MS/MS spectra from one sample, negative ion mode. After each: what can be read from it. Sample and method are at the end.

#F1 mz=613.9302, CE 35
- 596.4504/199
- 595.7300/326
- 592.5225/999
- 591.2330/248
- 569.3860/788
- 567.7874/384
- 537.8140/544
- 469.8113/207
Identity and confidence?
Reads as inorganic or metal-containing ion. Confidence 0.65. The spectrum may be mixed. RT = 18.7 min

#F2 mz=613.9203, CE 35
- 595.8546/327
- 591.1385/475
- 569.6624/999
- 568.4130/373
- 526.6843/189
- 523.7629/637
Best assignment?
Reads as inorganic or metal-containing ion. Confidence 0.65. RT = 18.2 min

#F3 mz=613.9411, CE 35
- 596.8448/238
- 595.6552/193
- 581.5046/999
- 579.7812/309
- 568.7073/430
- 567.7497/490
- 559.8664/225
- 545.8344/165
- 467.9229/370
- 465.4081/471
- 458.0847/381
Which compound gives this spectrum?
Reads as inorganic or metal-containing ion. Confidence 0.65. The spectrum may be mixed. RT = 18.3 min

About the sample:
Acquired on: LTQ-FT (Thermo Fisher Scientific)
Sample metadata: a blank or control run
Project: LC-MS analysis of parsley
